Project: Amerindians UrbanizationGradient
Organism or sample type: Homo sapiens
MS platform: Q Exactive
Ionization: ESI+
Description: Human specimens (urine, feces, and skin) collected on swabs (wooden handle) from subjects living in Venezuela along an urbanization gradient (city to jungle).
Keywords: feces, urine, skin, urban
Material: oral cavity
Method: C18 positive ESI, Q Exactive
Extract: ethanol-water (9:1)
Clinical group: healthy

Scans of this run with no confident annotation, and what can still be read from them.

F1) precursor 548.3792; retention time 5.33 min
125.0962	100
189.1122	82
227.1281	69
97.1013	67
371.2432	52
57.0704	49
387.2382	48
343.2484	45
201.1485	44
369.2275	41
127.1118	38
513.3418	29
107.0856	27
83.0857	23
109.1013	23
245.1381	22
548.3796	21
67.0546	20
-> Peaks explained: 227.1281 C12H19O4+, 189.1122 C9H17O4+, 97.1013 C7H13+. Best ion formula, uncertain: C28H54NO9+.

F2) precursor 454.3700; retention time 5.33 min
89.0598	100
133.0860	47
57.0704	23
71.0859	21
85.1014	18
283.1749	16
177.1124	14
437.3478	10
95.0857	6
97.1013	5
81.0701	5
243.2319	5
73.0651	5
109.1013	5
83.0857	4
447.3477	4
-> Tentatively CCCCCCCCCCCOCCOCCOCCOCCOCCOCCO or a related isomer (C23H48O7, [M+NH4]+). Estimated probability 0.65.
Chance of each structure for C23H48O7 [M+NH4]+: 0.65 CCCCCCCCCCCOCCOCCOCCOCCOCCOCCO; 0.35 other

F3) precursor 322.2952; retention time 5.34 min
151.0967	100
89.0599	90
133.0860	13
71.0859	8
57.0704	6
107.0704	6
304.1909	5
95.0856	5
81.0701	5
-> Fragments: 151.0967 C6H15O4+, 107.0704 C4H11O3+, 95.0856 C7H11+, 81.0701 C6H9+, 71.0859 C5H11+, 57.0704 C4H9+. Tentatively 2-[2-(2-undecoxyethoxy)ethoxy]ethanol, CCCCCCCCCCCOCCOCCOCCO or a related isomer (C17H36O4, [M+NH4]+). Estimated probability 0.69.
Chance of each structure for C17H36O4 [M+NH4]+: 0.69 2-[2-(2-undecoxyethoxy)ethoxy]ethanol, CCCCCCCCCCCOCCOCCOCCO; 0.31 other

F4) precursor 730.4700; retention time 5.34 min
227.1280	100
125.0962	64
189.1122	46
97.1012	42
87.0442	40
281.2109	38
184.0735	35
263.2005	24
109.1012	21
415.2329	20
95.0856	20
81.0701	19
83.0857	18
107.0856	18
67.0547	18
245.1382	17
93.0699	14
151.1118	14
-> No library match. Formula candidates: C38H68NO12+ 0.12. Small ions: 109.1012 C8H13+, 107.0856 C8H11+, 97.1012 C7H13+, 95.0856 C7H11+, 87.0442 C4H7O2+, 83.0857 C6H11+, 81.0701 C6H9+, 67.0547 C5H7+.

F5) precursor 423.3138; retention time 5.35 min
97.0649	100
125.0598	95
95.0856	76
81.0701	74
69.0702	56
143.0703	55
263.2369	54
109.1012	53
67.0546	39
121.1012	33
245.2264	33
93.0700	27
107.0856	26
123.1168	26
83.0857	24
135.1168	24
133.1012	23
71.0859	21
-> C25H43O5+; most likely C25H42O5 as [M+H]+. No structure assigned. Estimated probability 0.80.

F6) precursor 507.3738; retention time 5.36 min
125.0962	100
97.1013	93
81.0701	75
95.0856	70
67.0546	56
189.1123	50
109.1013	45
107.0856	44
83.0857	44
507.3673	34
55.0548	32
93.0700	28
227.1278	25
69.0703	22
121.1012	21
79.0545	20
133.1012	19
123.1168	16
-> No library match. Formula: undetermined. Small ions: 109.1013 C8H13+, 107.0856 C8H11+, 97.1013 C7H13+, 95.0856 C7H11+, 83.0857 C6H11+, 81.0701 C6H9+, 67.0546 C5H7+, 55.0548 C4H7+.

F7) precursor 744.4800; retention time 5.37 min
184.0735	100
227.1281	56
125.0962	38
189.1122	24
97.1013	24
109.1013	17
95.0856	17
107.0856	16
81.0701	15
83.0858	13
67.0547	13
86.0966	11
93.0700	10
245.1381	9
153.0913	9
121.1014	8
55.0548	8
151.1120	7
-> Likely the lipid PS 33:3 (C39H70NO10P, [M+H]+). Estimated probability 0.71.

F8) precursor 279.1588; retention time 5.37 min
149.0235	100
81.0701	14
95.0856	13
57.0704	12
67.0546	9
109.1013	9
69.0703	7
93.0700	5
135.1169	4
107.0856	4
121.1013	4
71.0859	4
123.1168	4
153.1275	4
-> C16H23O4+; most likely C16H22O4 as [M+H]+. No structure assigned. Estimated probability 0.99.
Chance of each structure for C16H22O4 [M+H]+: 0.30 Dibutyl phthalate, CCCCOC(=O)c1ccccc1C(=O)OCCCC; 0.06 Diisobutyl phthalate, CC(C)COC(=O)c1ccccc1C(=O)OCC(C)C; 0.64 other

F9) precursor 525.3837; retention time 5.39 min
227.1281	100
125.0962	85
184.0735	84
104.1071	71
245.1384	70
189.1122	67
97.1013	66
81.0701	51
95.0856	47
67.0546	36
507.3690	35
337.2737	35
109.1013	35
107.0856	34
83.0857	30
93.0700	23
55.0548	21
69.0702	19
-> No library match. Formula: undetermined. Small ions: 109.1013 C8H13+, 107.0856 C8H11+, 104.1071 C5H14NO+, 97.1013 C7H13+, 95.0856 C7H11+, 83.0857 C6H11+, 81.0701 C6H9+, 67.0546 C5H7+. Often a marker: 104.1071 (choline); isomers are possible.

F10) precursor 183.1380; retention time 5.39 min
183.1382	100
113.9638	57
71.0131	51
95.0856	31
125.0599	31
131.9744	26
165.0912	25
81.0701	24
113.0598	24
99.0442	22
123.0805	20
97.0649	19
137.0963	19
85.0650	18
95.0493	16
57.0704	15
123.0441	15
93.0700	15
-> C11H19O2+; most likely C11H18O2 as [M+H]+. No structure assigned. Estimated probability 0.94.

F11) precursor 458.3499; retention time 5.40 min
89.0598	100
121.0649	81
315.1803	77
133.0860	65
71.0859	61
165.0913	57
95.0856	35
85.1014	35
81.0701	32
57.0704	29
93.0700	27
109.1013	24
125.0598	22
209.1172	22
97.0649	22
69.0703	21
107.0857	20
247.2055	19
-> Assigned ions: 315.1803 C16H27O6+, 121.0649 C8H9O+, 71.0859 C5H11+. Tentatively CCCCCCCCCc1ccc(OCCOCCOCCOCCOCCO)cc1 or a related isomer (C25H44O6, [M+NH4]+). Estimated probability 0.50.
Chance of each structure for C25H44O6 [M+NH4]+: 0.15 CCCCCCC(C)(C)c1ccc(OCCOCCOCCOCCOCCO)cc1; 0.12 CCCCCCCCCc1ccc(OCCOCCOCCOCCOCCO)cc1; 0.73 other

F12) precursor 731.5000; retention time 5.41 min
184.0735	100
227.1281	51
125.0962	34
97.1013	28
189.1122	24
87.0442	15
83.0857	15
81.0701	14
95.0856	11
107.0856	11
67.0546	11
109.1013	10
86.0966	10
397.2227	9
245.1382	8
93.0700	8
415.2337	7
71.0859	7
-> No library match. Formula: undetermined. Small ions: 109.1013 C8H13+, 107.0856 C8H11+, 97.1013 C7H13+, 95.0856 C7H11+, 87.0442 C4H7O2+, 83.0857 C6H11+, 81.0701 C6H9+, 67.0546 C5H7+.

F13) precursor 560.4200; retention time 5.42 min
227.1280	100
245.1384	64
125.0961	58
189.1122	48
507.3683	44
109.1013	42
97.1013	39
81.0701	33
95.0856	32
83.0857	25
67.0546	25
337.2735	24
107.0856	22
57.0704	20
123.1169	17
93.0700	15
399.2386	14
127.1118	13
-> Best ion formula, uncertain: C30H58NO8+.

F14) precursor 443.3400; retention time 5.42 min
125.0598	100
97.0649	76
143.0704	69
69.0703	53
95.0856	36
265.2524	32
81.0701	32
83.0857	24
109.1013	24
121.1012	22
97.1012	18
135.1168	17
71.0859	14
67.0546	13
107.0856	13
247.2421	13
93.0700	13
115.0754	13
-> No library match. Formula candidates: C24H48N2O3P+ 0.11. Small ions: 135.1168 C10H15+, 109.1013 C8H13+, 97.1012 C7H13+, 95.0856 C7H11+, 83.0857 C6H11+, 81.0701 C6H9+, 71.0859 C5H11+, 69.0703 C5H9+.

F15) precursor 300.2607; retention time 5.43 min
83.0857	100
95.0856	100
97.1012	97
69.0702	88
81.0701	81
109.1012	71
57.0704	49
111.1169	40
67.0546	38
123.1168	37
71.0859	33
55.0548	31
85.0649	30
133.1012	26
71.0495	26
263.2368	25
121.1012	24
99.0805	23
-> Best ion formula, uncertain: C18H35O3+. What was isolated is the M+1 isotope of that ion. Estimated probability 0.86.

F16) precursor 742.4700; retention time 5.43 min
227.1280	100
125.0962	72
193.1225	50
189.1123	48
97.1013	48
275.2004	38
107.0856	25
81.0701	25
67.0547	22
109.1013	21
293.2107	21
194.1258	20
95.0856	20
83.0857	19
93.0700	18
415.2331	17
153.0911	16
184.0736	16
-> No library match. Formula: undetermined. Small ions: 109.1013 C8H13+, 107.0856 C8H11+, 97.1013 C7H13+, 95.0856 C7H11+, 93.0700 C7H9+, 83.0857 C6H11+, 81.0701 C6H9+, 67.0547 C5H7+.

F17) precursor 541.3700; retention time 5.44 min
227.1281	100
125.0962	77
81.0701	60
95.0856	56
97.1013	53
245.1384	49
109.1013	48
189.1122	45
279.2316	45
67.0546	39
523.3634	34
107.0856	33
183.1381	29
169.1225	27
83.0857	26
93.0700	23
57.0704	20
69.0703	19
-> Peaks explained: 227.1281 C12H19O4+, 95.0856 C7H11+, 81.0701 C6H9+. Best ion formula, uncertain: C30H53O8+. Estimated probability 0.56.

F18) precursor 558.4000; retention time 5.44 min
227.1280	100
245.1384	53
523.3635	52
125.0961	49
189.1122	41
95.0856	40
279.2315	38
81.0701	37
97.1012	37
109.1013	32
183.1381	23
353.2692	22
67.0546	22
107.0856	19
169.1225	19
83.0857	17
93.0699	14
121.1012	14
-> Best ion formula, uncertain: C30H56NO8+.

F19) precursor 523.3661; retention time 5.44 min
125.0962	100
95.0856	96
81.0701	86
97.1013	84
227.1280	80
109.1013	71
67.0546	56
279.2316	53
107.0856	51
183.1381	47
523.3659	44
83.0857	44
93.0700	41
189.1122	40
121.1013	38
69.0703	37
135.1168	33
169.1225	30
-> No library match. Formula candidates: C27H55O7S+ 0.18. Small ions: 109.1013 C8H13+, 107.0856 C8H11+, 97.1013 C7H13+, 95.0856 C7H11+, 93.0700 C7H9+, 83.0857 C6H11+, 81.0701 C6H9+, 67.0546 C5H7+.

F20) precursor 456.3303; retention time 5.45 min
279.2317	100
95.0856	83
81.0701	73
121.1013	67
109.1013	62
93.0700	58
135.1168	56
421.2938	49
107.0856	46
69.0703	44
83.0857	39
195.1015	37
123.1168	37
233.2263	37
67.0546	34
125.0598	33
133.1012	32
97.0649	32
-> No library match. Formula candidates: C25H46NO6+ 0.55. Precursor loses H2O + NH3 to 421.2938. Small ions: 135.1168 C10H15+, 109.1013 C8H13+, 107.0856 C8H11+, 95.0856 C7H11+, 93.0700 C7H9+, 83.0857 C6H11+, 81.0701 C6H9+, 69.0703 C5H9+.

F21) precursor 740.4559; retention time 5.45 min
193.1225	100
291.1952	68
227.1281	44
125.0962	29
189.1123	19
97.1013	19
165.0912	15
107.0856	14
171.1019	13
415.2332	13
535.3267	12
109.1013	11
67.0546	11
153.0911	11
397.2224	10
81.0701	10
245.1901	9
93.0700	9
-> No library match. Formula candidates: C39H66NO12+ 0.18. Small ions: 109.1013 C8H13+, 107.0856 C8H11+, 97.1013 C7H13+, 93.0700 C7H9+, 81.0701 C6H9+, 67.0546 C5H7+.

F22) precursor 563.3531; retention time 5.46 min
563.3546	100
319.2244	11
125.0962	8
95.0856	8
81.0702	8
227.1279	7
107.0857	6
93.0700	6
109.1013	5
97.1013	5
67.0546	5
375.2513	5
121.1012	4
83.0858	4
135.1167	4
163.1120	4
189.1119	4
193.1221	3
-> C30H52NaO8+; most likely C30H52O8 as [M+Na]+. No structure assigned. This scan alone may not settle the call. Estimated probability 0.85.

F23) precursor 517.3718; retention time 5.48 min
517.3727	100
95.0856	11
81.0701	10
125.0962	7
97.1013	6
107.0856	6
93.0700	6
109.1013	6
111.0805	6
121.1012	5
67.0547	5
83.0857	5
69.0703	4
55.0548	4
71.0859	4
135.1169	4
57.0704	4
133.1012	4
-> Best ion formula, uncertain: C28H53O8+. This scan alone may not settle the call. Estimated probability 0.73.

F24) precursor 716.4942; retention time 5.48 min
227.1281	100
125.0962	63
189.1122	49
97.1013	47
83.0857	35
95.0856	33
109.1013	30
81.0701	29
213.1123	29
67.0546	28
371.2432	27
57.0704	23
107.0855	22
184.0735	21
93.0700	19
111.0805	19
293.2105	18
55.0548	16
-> Fragment formulas: 227.1281 C12H19O4+, 189.1122 C9H17O4+, 97.1013 C7H13+, 83.0857 C6H11+. C38H70NO11+; most likely C38H66O11 as [M+NH4]+. No structure assigned. Estimated probability 0.89.

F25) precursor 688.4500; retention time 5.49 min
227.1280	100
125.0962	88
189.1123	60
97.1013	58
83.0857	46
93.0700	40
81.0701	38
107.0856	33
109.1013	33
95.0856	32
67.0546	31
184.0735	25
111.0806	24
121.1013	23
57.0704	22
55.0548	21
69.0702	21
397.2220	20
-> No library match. Formula: undetermined. Small ions: 109.1013 C8H13+, 107.0856 C8H11+, 97.1013 C7H13+, 95.0856 C7H11+, 93.0700 C7H9+, 83.0857 C6H11+, 81.0701 C6H9+, 67.0546 C5H7+.
